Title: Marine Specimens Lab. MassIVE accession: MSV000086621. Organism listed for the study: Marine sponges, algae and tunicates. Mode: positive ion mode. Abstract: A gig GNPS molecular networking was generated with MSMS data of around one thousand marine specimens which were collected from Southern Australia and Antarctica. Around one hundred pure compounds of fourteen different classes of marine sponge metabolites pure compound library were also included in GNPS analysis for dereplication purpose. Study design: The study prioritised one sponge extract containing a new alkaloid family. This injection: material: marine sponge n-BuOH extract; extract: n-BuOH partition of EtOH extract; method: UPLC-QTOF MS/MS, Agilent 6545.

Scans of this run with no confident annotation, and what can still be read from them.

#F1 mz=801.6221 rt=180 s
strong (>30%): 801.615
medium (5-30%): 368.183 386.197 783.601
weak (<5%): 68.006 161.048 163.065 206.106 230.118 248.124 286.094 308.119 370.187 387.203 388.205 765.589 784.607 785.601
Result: Best ion formula, uncertain: C45H81N6O6+. This scan alone may not settle the call.
Chance of each structure for C45H80N6O6 [M+H]+: crambescidin 800, CCC1C=CCCC2(CC3CCC4C(C(=O)OCCCCCCCCCCCCCCCC(=O)N(CCCN)CC(O)CCN)C5(CCCC(C)O5)NC(=N2)N34)O1: 32% | CCC1C=CCCC2(CC3CCC4C(C(=O)OCCCCCCCCCCCCCC(O)CC(=O)N(CCCN)CCCCN)C5(CCCC(C)O5)N=C(N2)N34)O1: 4% | other: 64%
Assigned peaks: 801.615 precursor | 308.119 C21H14N3+ | 286.094 C13H12N5O3+ | 248.124 C9H18N3O5+ | 230.118 C14H16NO2+

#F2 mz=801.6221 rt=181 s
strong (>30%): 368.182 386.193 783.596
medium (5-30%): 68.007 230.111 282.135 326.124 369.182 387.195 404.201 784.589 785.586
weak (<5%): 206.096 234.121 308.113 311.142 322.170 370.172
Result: Best ion formula, uncertain: C45H81N6O6+. This scan alone may not settle the call.
Chance of each structure for C45H80N6O6 [M+H]+: crambescidin 800, CCC1C=CCCC2(CC3CCC4C(C(=O)OCCCCCCCCCCCCCCCC(=O)N(CCCN)CC(O)CCN)C5(CCCC(C)O5)NC(=N2)N34)O1: 32% | CCC1C=CCCC2(CC3CCC4C(C(=O)OCCCCCCCCCCCCCC(O)CC(=O)N(CCCN)CCCCN)C5(CCCC(C)O5)N=C(N2)N34)O1: 4% | other: 64%
Assigned peaks: 785.586 C44H77N6O6+ loss of CH4 | 784.589 C45H78N5O6+ loss of NH3 | 404.201 C29H26NO+ | 370.172 C15H24N5O6+ | 326.124 C16H16N5O3+ | 311.142 C23H19O+ | 206.096 C15H12N+

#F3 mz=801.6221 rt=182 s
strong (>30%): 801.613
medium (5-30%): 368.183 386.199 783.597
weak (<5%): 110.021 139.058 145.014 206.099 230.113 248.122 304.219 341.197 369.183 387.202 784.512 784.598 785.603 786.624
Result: Best ion formula, uncertain: C45H81N6O6+. This scan alone may not settle the call.
Chance of each structure for C45H80N6O6 [M+H]+: crambescidin 800, CCC1C=CCCC2(CC3CCC4C(C(=O)OCCCCCCCCCCCCCCCC(=O)N(CCCN)CC(O)CCN)C5(CCCC(C)O5)NC(=N2)N34)O1: 32% | CCC1C=CCCC2(CC3CCC4C(C(=O)OCCCCCCCCCCCCCC(O)CC(=O)N(CCCN)CCCCN)C5(CCCC(C)O5)N=C(N2)N34)O1: 4% | other: 64%
Assigned peaks: 801.613 precursor | 230.113 C9H16N3O4+

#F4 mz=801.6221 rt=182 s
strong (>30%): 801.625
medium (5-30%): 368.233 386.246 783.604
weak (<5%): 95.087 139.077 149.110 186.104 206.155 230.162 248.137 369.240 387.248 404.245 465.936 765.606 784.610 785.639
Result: Best ion formula, uncertain: C45H81N6O6+. This scan alone may not settle the call.
Chance of each structure for C45H80N6O6 [M+H]+: crambescidin 800, CCC1C=CCCC2(CC3CCC4C(C(=O)OCCCCCCCCCCCCCCCC(=O)N(CCCN)CC(O)CCN)C5(CCCC(C)O5)NC(=N2)N34)O1: 32% | CCC1C=CCCC2(CC3CCC4C(C(=O)OCCCCCCCCCCCCCC(O)CC(=O)N(CCCN)CCCCN)C5(CCCC(C)O5)N=C(N2)N34)O1: 4% | other: 64%
Assigned peaks: 801.625 precursor | 783.604 C45H79N6O5+ loss of H2O | 765.606 C45H77N6O4+ loss of 2 H2O | 206.155 C13H20NO+ | 139.077 C8H11O2+ | 95.087 C7H11+

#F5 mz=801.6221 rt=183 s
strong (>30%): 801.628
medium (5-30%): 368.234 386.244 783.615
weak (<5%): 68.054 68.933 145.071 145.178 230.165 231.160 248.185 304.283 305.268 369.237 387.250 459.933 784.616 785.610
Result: Best ion formula, uncertain: C45H81N6O6+. This scan alone may not settle the call.
Chance of each structure for C45H80N6O6 [M+H]+: crambescidin 800, CCC1C=CCCC2(CC3CCC4C(C(=O)OCCCCCCCCCCCCCCCC(=O)N(CCCN)CC(O)CCN)C5(CCCC(C)O5)NC(=N2)N34)O1: 32% | CCC1C=CCCC2(CC3CCC4C(C(=O)OCCCCCCCCCCCCCC(O)CC(=O)N(CCCN)CCCCN)C5(CCCC(C)O5)N=C(N2)N34)O1: 4% | other: 64%
Assigned peaks: 801.628 precursor | 783.615 C45H79N6O5+ loss of H2O | 304.283 C17H38NO3+ | 230.165 C14H20N3+ | 145.071 C4H9N4O2+

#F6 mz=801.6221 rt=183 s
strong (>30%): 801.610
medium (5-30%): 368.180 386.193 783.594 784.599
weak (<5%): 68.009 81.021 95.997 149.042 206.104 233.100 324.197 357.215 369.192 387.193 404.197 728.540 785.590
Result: Best ion formula, uncertain: C45H81N6O6+. This scan alone may not settle the call.
Chance of each structure for C45H80N6O6 [M+H]+: crambescidin 800, CCC1C=CCCC2(CC3CCC4C(C(=O)OCCCCCCCCCCCCCCCC(=O)N(CCCN)CC(O)CCN)C5(CCCC(C)O5)NC(=N2)N34)O1: 32% | CCC1C=CCCC2(CC3CCC4C(C(=O)OCCCCCCCCCCCCCC(O)CC(=O)N(CCCN)CCCCN)C5(CCCC(C)O5)N=C(N2)N34)O1: 4% | other: 64%
Assigned peaks: 785.590 C44H77N6O6+ loss of CH4 | 784.599 C45H78N5O6+ loss of NH3 | 369.192 C20H25N4O3+ | 368.180 C17H26N3O6+ | 324.197 C21H26NO2+ | 206.104 C9H12N5O+

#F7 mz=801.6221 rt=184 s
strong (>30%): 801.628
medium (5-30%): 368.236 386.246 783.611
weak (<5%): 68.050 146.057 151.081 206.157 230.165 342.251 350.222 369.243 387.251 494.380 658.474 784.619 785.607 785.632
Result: [M+H]+ of C45H80N6O6; a weak lead is crambescidin 800, CCC1C=CCCC2(CC3CCC4C(C(=O)OCCCCCCCCCCCCCCCC(=O)N(CCCN)CC(O)CCN)C5(CCCC(C)O5)NC(=N2)N34)O1 or something close to it.
Chance of each structure for C45H80N6O6 [M+H]+: crambescidin 800, CCC1C=CCCC2(CC3CCC4C(C(=O)OCCCCCCCCCCCCCCCC(=O)N(CCCN)CC(O)CCN)C5(CCCC(C)O5)NC(=N2)N34)O1: 51% | CCC1C=CCCC2(CC3CCC4C(C(=O)OCCCCCCCCCCCCCC(O)CC(=O)N(CCCN)CCCCN)C5(CCCC(C)O5)N=C(N2)N34)O1: 6% | other: 43%
Assigned peaks: 801.628 precursor | 783.611 C45H79N6O5+ loss of H2O | 658.474 C38H64N3O6+ | 350.222 C22H28N3O+ | 230.165 C14H20N3+ | 68.050 C4H6N+

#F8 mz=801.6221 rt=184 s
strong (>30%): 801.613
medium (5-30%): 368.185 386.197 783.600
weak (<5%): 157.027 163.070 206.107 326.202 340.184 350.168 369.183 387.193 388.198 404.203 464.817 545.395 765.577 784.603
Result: Best ion formula, uncertain: C45H81N6O6+. This scan alone may not settle the call.
Chance of each structure for C45H80N6O6 [M+H]+: crambescidin 800, CCC1C=CCCC2(CC3CCC4C(C(=O)OCCCCCCCCCCCCCCCC(=O)N(CCCN)CC(O)CCN)C5(CCCC(C)O5)NC(=N2)N34)O1: 32% | CCC1C=CCCC2(CC3CCC4C(C(=O)OCCCCCCCCCCCCCC(O)CC(=O)N(CCCN)CCCCN)C5(CCCC(C)O5)N=C(N2)N34)O1: 4% | other: 64%
Assigned peaks: 801.613 precursor | 545.395 C32H53N2O5+ | 340.184 C16H26N3O5+ | 326.202 C11H28N5O6+

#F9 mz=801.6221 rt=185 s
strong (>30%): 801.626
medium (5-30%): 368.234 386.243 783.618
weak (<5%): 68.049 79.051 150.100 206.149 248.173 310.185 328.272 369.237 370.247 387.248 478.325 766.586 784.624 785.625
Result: Best ion formula, uncertain: C45H81N6O6+. This scan alone may not settle the call.
Chance of each structure for C45H80N6O6 [M+H]+: crambescidin 800, CCC1C=CCCC2(CC3CCC4C(C(=O)OCCCCCCCCCCCCCCCC(=O)N(CCCN)CC(O)CCN)C5(CCCC(C)O5)NC(=N2)N34)O1: 32% | CCC1C=CCCC2(CC3CCC4C(C(=O)OCCCCCCCCCCCCCC(O)CC(=O)N(CCCN)CCCCN)C5(CCCC(C)O5)N=C(N2)N34)O1: 4% | other: 64%
Assigned peaks: 801.626 precursor | 766.586 C45H76N5O5+ loss of H2O + NH3 | 478.325 C26H44N3O5+ | 386.243 C22H32N3O3+ | 310.185 C14H24N5O3+ | 206.149 C8H20N3O3+ | 68.049 C4H6N+

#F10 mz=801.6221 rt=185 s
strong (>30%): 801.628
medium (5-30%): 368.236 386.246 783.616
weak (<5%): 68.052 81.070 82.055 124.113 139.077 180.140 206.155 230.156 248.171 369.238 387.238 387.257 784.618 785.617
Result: Best ion formula, uncertain: C45H81N6O6+.
Chance of each structure for C45H80N6O6 [M+H]+: crambescidin 800, CCC1C=CCCC2(CC3CCC4C(C(=O)OCCCCCCCCCCCCCCCC(=O)N(CCCN)CC(O)CCN)C5(CCCC(C)O5)NC(=N2)N34)O1: 38% | other: 62%
Assigned peaks: 801.628 precursor | 783.616 C45H79N6O5+ loss of H2O | 248.171 C9H22N5O3+ | 206.155 C13H20NO+ | 124.113 C8H14N+ | 81.070 C6H9+

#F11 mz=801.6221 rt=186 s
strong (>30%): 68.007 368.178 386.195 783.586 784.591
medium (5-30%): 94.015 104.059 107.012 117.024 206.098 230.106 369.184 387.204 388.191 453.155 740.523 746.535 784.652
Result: Best ion formula, uncertain: C45H81N6O6+. This scan alone may not settle the call.
Chance of each structure for C45H80N6O6 [M+H]+: crambescidin 800, CCC1C=CCCC2(CC3CCC4C(C(=O)OCCCCCCCCCCCCCCCC(=O)N(CCCN)CC(O)CCN)C5(CCCC(C)O5)NC(=N2)N34)O1: 32% | CCC1C=CCCC2(CC3CCC4C(C(=O)OCCCCCCCCCCCCCC(O)CC(=O)N(CCCN)CCCCN)C5(CCCC(C)O5)N=C(N2)N34)O1: 4% | other: 64%
Assigned peaks: 784.591 C45H78N5O6+ loss of NH3 | 388.191 C25H26NO3+ | 206.098 C15H12N+

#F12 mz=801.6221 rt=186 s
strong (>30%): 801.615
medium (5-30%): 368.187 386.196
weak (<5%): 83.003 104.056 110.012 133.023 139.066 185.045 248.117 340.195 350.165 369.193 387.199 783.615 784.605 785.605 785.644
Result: Best ion formula, uncertain: C45H81N6O6+. This scan alone may not settle the call.
Chance of each structure for C45H80N6O6 [M+H]+: crambescidin 800, CCC1C=CCCC2(CC3CCC4C(C(=O)OCCCCCCCCCCCCCCCC(=O)N(CCCN)CC(O)CCN)C5(CCCC(C)O5)NC(=N2)N34)O1: 32% | CCC1C=CCCC2(CC3CCC4C(C(=O)OCCCCCCCCCCCCCC(O)CC(=O)N(CCCN)CCCCN)C5(CCCC(C)O5)N=C(N2)N34)O1: 4% | other: 64%
Assigned peaks: 801.615 precursor | 783.615 C45H79N6O5+ loss of H2O | 350.165 C24H20N3+ | 340.195 C15H26N5O4+ | 248.117 C16H14N3+

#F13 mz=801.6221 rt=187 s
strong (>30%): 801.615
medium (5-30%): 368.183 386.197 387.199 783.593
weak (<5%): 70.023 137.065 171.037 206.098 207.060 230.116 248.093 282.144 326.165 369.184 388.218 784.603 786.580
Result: Best ion formula, uncertain: C45H81N6O6+. This scan alone may not settle the call.
Chance of each structure for C45H80N6O6 [M+H]+: crambescidin 800, CCC1C=CCCC2(CC3CCC4C(C(=O)OCCCCCCCCCCCCCCCC(=O)N(CCCN)CC(O)CCN)C5(CCCC(C)O5)NC(=N2)N34)O1: 32% | CCC1C=CCCC2(CC3CCC4C(C(=O)OCCCCCCCCCCCCCC(O)CC(=O)N(CCCN)CCCCN)C5(CCCC(C)O5)N=C(N2)N34)O1: 4% | other: 64%
Assigned peaks: 801.615 precursor | 388.218 C16H30N5O6+ | 326.165 C22H20N3+ | 282.144 C13H20N3O4+

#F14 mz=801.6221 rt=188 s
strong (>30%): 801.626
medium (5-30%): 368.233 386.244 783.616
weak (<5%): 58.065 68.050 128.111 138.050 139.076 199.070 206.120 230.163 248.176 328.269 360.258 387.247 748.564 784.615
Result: Best ion formula, uncertain: C45H81N6O6+. This scan alone may not settle the call.
Chance of each structure for C45H80N6O6 [M+H]+: crambescidin 800, CCC1C=CCCC2(CC3CCC4C(C(=O)OCCCCCCCCCCCCCCCC(=O)N(CCCN)CC(O)CCN)C5(CCCC(C)O5)NC(=N2)N34)O1: 32% | CCC1C=CCCC2(CC3CCC4C(C(=O)OCCCCCCCCCCCCCC(O)CC(=O)N(CCCN)CCCCN)C5(CCCC(C)O5)N=C(N2)N34)O1: 4% | other: 64%
Assigned peaks: 801.626 precursor | 783.616 C45H79N6O5+ loss of H2O | 368.233 C22H30N3O2+ | 360.258 C16H34N5O4+ | 328.269 C16H34N5O2+ | 248.176 C14H22N3O+ | 199.070 C8H11N2O4+ | 139.076 C8H11O2+ | 68.050 C4H6N+ | 58.065 C3H8N+

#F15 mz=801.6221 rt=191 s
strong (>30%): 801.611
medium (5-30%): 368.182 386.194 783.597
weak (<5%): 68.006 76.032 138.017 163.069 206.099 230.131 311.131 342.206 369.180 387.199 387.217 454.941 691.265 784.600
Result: Best ion formula, uncertain: C45H81N6O6+. This scan alone may not settle the call.
Chance of each structure for C45H80N6O6 [M+H]+: crambescidin 800, CCC1C=CCCC2(CC3CCC4C(C(=O)OCCCCCCCCCCCCCCCC(=O)N(CCCN)CC(O)CCN)C5(CCCC(C)O5)NC(=N2)N34)O1: 32% | CCC1C=CCCC2(CC3CCC4C(C(=O)OCCCCCCCCCCCCCC(O)CC(=O)N(CCCN)CCCCN)C5(CCCC(C)O5)N=C(N2)N34)O1: 4% | other: 64%
Assigned peaks: 801.611 precursor | 342.206 C21H28NO3+ | 311.131 C20H15N4+

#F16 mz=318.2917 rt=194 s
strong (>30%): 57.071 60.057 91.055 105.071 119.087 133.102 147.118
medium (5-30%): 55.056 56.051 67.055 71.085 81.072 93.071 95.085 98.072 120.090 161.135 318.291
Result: Low-mass fragments fit 93.071 C7H9+, 71.085 C5H11+, 67.055 C5H7+, 57.071 C4H9+, 56.051 C3H6N+.

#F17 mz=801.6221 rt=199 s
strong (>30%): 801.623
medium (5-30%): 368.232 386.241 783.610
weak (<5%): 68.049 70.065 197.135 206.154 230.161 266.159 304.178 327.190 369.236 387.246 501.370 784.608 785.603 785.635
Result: [M+H]+ of C45H80N6O6; a weak lead is crambescidin 800, CCC1C=CCCC2(CC3CCC4C(C(=O)OCCCCCCCCCCCCCCCC(=O)N(CCCN)CC(O)CCN)C5(CCCC(C)O5)NC(=N2)N34)O1 or something close to it.
Chance of each structure for C45H80N6O6 [M+H]+: crambescidin 800, CCC1C=CCCC2(CC3CCC4C(C(=O)OCCCCCCCCCCCCCCCC(=O)N(CCCN)CC(O)CCN)C5(CCCC(C)O5)NC(=N2)N34)O1: 69% | other: 31%
Assigned peaks: 801.623 precursor | 783.610 C45H79N6O5+ loss of H2O | 501.370 C30H49N2O4+ | 230.161 C9H20N5O2+ | 206.154 C13H20NO+ | 70.065 C4H8N+ | 68.049 C4H6N+

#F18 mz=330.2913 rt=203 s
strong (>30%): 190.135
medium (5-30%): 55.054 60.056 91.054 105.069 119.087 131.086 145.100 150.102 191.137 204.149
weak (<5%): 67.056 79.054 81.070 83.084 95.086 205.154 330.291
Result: Low-mass fragments fit 131.086 C10H11+, 55.054 C4H7+.

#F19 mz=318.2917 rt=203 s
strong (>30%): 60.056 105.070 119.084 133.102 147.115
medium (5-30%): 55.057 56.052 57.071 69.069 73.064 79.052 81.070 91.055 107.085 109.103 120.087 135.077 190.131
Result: Low-mass fragments fit 133.102 C10H13+, 105.070 C8H9+, 81.070 C6H9+, 69.069 C5H9+, 57.071 C4H9+.

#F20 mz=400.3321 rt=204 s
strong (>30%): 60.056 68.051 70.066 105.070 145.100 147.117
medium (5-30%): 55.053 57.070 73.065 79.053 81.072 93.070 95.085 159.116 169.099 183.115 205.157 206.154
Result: Candidate ion formulas, none certain: C25H42N3O+ (82% of fragment height). Low-mass fragments fit 147.117 C11H15+, 93.070 C7H9+, 70.066 C4H8N+, 57.070 C4H9+, 55.053 C4H7+. Often a marker: 70.066 (proline immonium); isomers are possible.

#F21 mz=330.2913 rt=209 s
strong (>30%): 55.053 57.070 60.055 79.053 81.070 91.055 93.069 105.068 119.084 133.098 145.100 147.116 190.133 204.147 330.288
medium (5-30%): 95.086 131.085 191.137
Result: Low-mass fragments fit 95.086 C7H11+, 91.055 C7H7+, 81.070 C6H9+, 57.070 C4H9+, 55.053 C4H7+. Often a marker: 91.055 (benzyl or tropylium); isomers are possible.

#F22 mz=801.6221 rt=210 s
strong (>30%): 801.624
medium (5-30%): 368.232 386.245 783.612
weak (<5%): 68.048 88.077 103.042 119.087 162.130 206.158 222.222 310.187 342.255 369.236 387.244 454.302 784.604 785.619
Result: [M+H]+ of C45H80N6O6; a weak lead is crambescidin 800, CCC1C=CCCC2(CC3CCC4C(C(=O)OCCCCCCCCCCCCCCCC(=O)N(CCCN)CC(O)CCN)C5(CCCC(C)O5)NC(=N2)N34)O1 or something close to it.
Chance of each structure for C45H80N6O6 [M+H]+: crambescidin 800, CCC1C=CCCC2(CC3CCC4C(C(=O)OCCCCCCCCCCCCCCCC(=O)N(CCCN)CC(O)CCN)C5(CCCC(C)O5)NC(=N2)N34)O1: 51% | CCC1C=CCCC2(CC3CCC4C(C(=O)OCCCCCCCCCCCCCC(O)CC(=O)N(CCCN)CCCCN)C5(CCCC(C)O5)N=C(N2)N34)O1: 5% | other: 44%
Assigned peaks: 801.624 precursor | 783.612 C45H79N6O5+ loss of H2O | 387.244 C26H31N2O+ | 342.255 C21H32N3O+ | 310.187 C14H24N5O3+ | 222.222 C15H28N+ | 88.077 C4H10NO+ | 68.048 C4H6N+

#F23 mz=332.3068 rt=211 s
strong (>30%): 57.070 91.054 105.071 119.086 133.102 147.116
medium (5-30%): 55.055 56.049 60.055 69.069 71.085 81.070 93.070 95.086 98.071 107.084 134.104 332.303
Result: Low-mass fragments fit 133.102 C10H13+, 119.086 C9H11+, 105.071 C8H9+, 95.086 C7H11+, 81.070 C6H9+, 71.085 C5H11+, 69.069 C5H9+, 57.070 C4H9+, 56.049 C3H6N+, 55.055 C4H7+.

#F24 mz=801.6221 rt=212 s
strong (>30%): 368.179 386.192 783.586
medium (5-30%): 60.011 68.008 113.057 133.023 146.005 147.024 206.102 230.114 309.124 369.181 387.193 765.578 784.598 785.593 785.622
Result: Best ion formula, uncertain: C45H81N6O6+. This scan alone may not settle the call.
Chance of each structure for C45H80N6O6 [M+H]+: crambescidin 800, CCC1C=CCCC2(CC3CCC4C(C(=O)OCCCCCCCCCCCCCCCC(=O)N(CCCN)CC(O)CCN)C5(CCCC(C)O5)NC(=N2)N34)O1: 24% | CCC1C=CCCC2(CC3CCC4C(C(=O)OCCCCCCCCCCCCCC(O)CC(=O)N(CCCN)CCCCN)C5(CCCC(C)O5)N=C(N2)N34)O1: 8% | CCC1C=CCCC2(CC3CCC4C(C(=O)OCCCCCCCCCCCCCCCC(=O)N(CCCN)CC(O)CCN)=C(CCCC(C)O)NC(=N2)N34)O1: 4% | CCC1C=CCCC2(CC3CCC4=C(C(=O)OCCCCCCCCCCCCCCCC(=O)N(CCCN)CC(O)CCN)C(CCCC(C)O)=NC(N2)N43)O1: 3% | other: 61%
Assigned peaks: 784.598 C45H78N5O6+ loss of NH3 | 368.179 C17H26N3O6+ | 230.114 C9H16N3O4+

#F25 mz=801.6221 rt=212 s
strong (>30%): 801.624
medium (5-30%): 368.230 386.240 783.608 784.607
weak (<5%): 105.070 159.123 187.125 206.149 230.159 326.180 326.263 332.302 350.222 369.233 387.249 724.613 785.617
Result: Best ion formula, uncertain: C45H81N6O6+.
Chance of each structure for C45H80N6O6 [M+H]+: crambescidin 800, CCC1C=CCCC2(CC3CCC4C(C(=O)OCCCCCCCCCCCCCCCC(=O)N(CCCN)CC(O)CCN)C5(CCCC(C)O5)NC(=N2)N34)O1: 49% | other: 51%
Assigned peaks: 801.624 precursor | 783.608 C45H79N6O5+ loss of H2O | 724.613 C44H78N5O3+ loss of CH3NO3 | 350.222 C22H28N3O+ | 332.302 C16H38N5O2+ | 326.180 C14H24N5O4+ | 230.159 C9H20N5O2+ | 206.149 C8H20N3O3+ | 159.123 C6H15N4O+ | 105.070 C8H9+
